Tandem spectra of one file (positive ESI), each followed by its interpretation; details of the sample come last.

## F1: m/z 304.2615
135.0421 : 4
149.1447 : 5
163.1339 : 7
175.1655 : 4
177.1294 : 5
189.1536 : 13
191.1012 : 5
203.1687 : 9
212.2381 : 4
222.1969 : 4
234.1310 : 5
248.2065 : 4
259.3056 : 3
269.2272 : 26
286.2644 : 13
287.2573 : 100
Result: Best ion formula, uncertain: C20H34NO+. Much of the strong signal is not assigned to this ion. Observed at 798 s.

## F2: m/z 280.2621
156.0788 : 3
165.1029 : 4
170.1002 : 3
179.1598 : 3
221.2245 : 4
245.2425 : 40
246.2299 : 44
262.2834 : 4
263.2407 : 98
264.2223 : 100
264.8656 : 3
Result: Best ion formula, uncertain: C18H34NO+. Much of the strong signal is not assigned to this ion. Observed at 802 s.

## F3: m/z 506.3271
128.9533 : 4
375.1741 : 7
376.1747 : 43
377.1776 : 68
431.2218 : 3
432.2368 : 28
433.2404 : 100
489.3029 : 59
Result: Precursor loses NH3 to 489.3029. Candidate ion formulas, none certain: C32H45ClN3+, score 0.15. Observed at 815 s.

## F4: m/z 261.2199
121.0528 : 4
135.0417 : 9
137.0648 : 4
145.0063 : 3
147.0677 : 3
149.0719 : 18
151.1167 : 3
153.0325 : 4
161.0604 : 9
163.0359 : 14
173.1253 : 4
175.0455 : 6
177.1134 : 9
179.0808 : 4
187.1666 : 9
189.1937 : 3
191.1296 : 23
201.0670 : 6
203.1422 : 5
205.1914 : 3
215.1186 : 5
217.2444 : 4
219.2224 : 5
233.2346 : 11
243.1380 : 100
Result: Ion formula C18H29O+; adduct and structure open. This scan alone may not settle the call. Much of the strong signal is not assigned to this ion. Observed at 843 s.

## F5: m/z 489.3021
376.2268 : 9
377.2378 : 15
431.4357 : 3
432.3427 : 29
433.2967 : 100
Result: Best ion formula, uncertain: C29H44O4P+. The selected precursor is its M+2 isotope peak. Observed at 810 s.

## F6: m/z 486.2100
149.0230 : 26 <C8H5O3+>
199.0752 : 6 <C13H11O2+>
217.0856 : 28 <C13H13O3+>
235.0962 : 48 <C13H15O4+>
297.0388 : 4 <C16H9O6+ loss of C10H23NO2>
303.1578 : 8 <C18H23O4+ loss of C8H9NO4>
383.1114 : 56 <C21H19O7+ loss of C5H13NO>
401.1224 : 86 <C21H21O8+ loss of C5H11N>
469.1847 : 100 <C26H29O8+ loss of NH3>
Result: C26H32NO8+; most likely C26H28O8 as [M+NH4]+. No structure assigned. Confidence 0.79. Observed at 804 s.
Structure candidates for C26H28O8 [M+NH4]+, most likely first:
CC1(C)COC(=O)c2cccc(c2)C(=O)OCC(C)(C)COC(=O)c2cccc(c2)C(=O)OC1: 17%
CC1(C)COC(=O)c2ccc(cc2)C(=O)OCC(C)(C)COC(=O)c2ccc(cc2)C(=O)OC1: 16%
O=C1OCCCCCOC(=O)c2ccc(cc2)C(=O)OCCCCCOC(=O)c2ccc1cc2: 15%
CC1(C)COC(=O)c2ccccc2C(=O)OCC(C)(C)COC(=O)c2ccccc2C(=O)OC1: 4%
not listed: 48%

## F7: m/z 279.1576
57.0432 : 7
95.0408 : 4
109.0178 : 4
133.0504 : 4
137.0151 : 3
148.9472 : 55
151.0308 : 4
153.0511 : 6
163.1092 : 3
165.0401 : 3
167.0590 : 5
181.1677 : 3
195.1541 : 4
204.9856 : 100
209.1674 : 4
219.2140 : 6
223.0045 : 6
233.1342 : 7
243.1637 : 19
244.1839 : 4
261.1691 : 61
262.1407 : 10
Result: Ion formula C16H23O4+; adduct and structure open. This scan alone may not settle the call. Much of the strong signal is not assigned to this ion. Observed at 847 s.

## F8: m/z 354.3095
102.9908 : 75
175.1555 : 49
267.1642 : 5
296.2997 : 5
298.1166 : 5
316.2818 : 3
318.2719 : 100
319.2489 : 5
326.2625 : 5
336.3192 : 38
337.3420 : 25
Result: Reads as siloxane background ion. This scan alone may not settle the call. Confidence 0.93. Observed at 795 s.

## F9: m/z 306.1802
139.0499 : 1 <C6H7N2O2+ loss of C10H17NO>
213.2395 : 1
222.1234 : 20 <C11H16N3O2+ loss of C5H8O>
223.1074 : 9 <C11H15N2O3+ loss of C5H9N>
250.1187 : 1
288.2316 : 3
289.2329 : 1
306.1805 : 100 <C16H24N3O3+ precursor>
Result: C16H24N3O3+; most likely C16H23N3O3 as [M+H]+. No structure assigned. Confidence 0.75. Observed at 811 s.

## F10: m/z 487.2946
319.1088 : 19 <C17H20O4P+ loss of C12H24>
375.1714 : 100 <C21H28O4P+ loss of C8H16>
431.2336 : 15 <C25H36O4P+ loss of C4H8>
Result: [M+H]+ of C29H43O4P; best candidate, uncertain: CC(C)(C)c1cc2c(c(C(C)(C)C)c1)OP(=O)(O)Oc1c(cc(C(C)(C)C)cc1C(C)(C)C)C2. Likely class: Organic phosphoric acids and derivatives. Confidence 0.54. Observed at 794 s.
Structure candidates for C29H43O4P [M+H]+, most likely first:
CC(C)(C)c1cc2c(c(C(C)(C)C)c1)OP(=O)(O)Oc1c(cc(C(C)(C)C)cc1C(C)(C)C)C2: 54%
CC(C)(C)c1ccc2c(C(C)(C)C)c1Cc1c(C(C)(C)C)ccc(c1C(C)(C)C)OP(=O)(O)O2: 4%
COP1(=O)Oc2c(cc(C(C)(C)C)cc2C(C)(C)C)-c2cc(C(C)(C)C)cc(C(C)(C)C)c2O1: 4%
CC(C)(C)c1cc2c(c(C(C)(C)C)c1)Cc1c(cc(C(C)(C)C)cc1C(C)(C)C)OP(=O)(O)O2: 4%
not listed: 34%

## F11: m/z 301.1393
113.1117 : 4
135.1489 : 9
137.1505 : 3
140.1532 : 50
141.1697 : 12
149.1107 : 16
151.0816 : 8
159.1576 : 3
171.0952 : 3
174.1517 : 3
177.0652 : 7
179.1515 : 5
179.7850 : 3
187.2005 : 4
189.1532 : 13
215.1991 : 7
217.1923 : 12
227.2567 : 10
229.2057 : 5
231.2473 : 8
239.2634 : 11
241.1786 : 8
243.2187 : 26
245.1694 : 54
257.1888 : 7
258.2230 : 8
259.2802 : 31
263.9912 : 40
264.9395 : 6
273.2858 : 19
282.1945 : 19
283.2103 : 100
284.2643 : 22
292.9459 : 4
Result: Best ion formula, uncertain: C16H22NaO4+. This scan alone may not settle the call. Much of the strong signal is not assigned to this ion. Observed at 820 s.

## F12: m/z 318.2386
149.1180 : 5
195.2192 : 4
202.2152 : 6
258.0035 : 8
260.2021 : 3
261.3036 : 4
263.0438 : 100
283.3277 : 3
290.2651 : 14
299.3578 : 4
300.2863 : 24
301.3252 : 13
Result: Ion formula C18H33NNaO2+; adduct and structure open. This ion alone may not settle the call. Observed at 848 s.

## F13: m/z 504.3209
319.1092 : 7 <C17H20O4P+ loss of C12H27N>
375.1718 : 100 <C21H28O4P+ loss of C8H19N>
431.2338 : 68 <C25H36O4P+ loss of C4H11N>
487.2968 : 21 <C29H44O4P+ loss of NH3>
Result: Best ion formula, uncertain: C29H47NO4P+. Confidence 0.59. Observed at 793 s.
Structure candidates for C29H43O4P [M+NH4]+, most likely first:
CC(C)(C)c1cc2c(c(C(C)(C)C)c1)OP(=O)(O)Oc1c(cc(C(C)(C)C)cc1C(C)(C)C)C2: 47%
not listed: 53%

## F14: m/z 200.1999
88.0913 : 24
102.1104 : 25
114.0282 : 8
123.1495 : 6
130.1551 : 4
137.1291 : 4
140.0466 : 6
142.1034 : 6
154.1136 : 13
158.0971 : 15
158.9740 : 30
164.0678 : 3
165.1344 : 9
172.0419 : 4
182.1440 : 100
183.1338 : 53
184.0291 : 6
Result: Best ion formula, uncertain: C12H26NO+. Much of the strong signal is not assigned to this ion. Observed at 851 s.

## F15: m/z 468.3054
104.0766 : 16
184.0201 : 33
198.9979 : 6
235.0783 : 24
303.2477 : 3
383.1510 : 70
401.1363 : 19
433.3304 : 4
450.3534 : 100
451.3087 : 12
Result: Ion formula C22H47NO7P+; adduct and structure open. This scan alone may not settle the call. Much of the strong signal is not assigned to this ion. Observed at 845 s.

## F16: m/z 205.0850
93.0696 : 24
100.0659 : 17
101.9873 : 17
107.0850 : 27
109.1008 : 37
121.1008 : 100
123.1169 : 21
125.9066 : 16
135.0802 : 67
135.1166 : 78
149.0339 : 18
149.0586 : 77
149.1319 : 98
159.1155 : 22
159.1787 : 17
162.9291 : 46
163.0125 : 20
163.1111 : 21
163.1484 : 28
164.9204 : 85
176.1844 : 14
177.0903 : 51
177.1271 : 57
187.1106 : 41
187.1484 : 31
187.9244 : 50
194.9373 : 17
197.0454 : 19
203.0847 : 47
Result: Best ion formula, uncertain: C12H13O3+. This scan alone may not settle the call. Observed at 840 s.

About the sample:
Organism: Homo sapiens
Mass spectrometer: LTQ Orbitrap Velos
Study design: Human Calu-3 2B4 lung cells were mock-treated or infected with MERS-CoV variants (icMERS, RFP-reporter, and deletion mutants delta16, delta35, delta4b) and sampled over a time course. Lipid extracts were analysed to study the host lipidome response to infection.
This injection: method: lipidomics, positive mode; material: Calu-3 2B4 cells; time: 12 hours; treatment: mock infection
Study: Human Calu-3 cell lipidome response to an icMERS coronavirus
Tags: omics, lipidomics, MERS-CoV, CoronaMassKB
